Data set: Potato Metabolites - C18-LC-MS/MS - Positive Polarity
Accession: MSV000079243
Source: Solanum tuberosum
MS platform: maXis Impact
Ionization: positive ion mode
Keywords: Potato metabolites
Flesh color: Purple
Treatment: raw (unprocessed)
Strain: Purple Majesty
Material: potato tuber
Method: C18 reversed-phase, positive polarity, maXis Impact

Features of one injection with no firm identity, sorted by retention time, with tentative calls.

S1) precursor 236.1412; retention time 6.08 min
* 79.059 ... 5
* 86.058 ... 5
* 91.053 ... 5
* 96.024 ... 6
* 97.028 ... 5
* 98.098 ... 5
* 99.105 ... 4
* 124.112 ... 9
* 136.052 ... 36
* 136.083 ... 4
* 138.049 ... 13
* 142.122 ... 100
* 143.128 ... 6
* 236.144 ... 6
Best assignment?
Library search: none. No formula scored well. By mass alone: 124.112 C8H14N+.

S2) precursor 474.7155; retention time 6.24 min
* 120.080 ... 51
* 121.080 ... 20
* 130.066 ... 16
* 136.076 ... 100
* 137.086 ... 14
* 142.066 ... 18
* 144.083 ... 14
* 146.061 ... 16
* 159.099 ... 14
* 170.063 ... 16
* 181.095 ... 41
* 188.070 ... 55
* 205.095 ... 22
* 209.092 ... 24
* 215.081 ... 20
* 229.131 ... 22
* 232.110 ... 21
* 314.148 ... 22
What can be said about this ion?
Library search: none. No formula scored well. By mass alone: 130.066 C9H8N+. Often a marker: 130.066 (indole methylene); isomers are possible.

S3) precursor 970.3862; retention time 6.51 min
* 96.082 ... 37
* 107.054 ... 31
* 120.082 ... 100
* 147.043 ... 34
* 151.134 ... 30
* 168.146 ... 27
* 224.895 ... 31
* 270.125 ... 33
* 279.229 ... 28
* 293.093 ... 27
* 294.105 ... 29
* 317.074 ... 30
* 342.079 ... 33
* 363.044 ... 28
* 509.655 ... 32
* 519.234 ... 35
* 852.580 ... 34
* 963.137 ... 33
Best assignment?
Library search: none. No formula scored well.

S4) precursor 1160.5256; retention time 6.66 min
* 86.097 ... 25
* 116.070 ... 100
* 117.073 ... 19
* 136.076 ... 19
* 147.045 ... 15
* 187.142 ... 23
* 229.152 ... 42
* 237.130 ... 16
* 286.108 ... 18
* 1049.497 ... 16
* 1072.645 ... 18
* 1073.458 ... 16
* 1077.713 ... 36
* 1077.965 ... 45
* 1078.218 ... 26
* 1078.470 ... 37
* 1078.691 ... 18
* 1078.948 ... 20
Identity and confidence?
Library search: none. No formula scored well. By mass alone: 116.070 C5H10NO2+, 86.097 C5H12N+. Often a marker: 86.097 (leucine or isoleucine immonium); isomers are possible.

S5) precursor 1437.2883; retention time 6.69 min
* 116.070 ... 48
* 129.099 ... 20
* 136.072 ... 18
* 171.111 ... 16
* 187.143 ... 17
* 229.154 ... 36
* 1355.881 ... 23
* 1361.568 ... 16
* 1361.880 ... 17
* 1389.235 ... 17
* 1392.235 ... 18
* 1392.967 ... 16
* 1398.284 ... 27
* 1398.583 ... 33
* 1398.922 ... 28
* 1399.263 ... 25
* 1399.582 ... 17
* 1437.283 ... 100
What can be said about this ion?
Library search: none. No formula scored well. Losses from the precursor: C2H7N to 1392.235. By mass alone: 116.070 C5H10NO2+.

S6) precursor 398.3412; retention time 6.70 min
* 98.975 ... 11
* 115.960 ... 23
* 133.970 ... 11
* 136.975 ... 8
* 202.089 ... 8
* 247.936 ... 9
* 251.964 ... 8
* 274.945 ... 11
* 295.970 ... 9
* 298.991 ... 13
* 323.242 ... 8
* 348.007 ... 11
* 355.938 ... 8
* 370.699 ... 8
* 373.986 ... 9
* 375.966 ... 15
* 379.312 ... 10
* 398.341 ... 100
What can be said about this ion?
Tentative composition C27H44NO+.

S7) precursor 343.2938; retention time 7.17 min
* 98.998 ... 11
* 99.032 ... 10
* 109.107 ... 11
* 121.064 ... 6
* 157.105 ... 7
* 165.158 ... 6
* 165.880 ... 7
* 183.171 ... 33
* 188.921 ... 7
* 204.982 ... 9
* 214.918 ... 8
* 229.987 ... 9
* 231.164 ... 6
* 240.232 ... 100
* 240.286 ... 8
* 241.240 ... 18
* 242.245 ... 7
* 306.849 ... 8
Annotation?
Tentative composition C19H39N2O3+. Likely class: Carboxylic acids and derivatives.
Peak assignments: 121.064 C8H9O+; 240.232 C15H30NO+

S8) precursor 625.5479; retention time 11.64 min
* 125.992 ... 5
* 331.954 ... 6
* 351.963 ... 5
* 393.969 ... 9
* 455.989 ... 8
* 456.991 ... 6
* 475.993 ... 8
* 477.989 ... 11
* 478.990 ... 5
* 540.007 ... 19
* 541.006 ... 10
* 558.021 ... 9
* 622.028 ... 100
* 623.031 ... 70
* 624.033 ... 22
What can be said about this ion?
The ion is C37H73N2O5+. Some main peaks are unassigned, so the spectrum may be mixed.

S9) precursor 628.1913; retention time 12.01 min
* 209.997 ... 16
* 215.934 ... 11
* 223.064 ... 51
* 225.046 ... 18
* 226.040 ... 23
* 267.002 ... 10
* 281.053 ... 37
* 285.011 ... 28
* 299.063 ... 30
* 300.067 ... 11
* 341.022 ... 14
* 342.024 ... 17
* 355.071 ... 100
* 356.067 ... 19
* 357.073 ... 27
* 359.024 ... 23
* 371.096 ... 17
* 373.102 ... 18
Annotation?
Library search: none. No formula scored well.
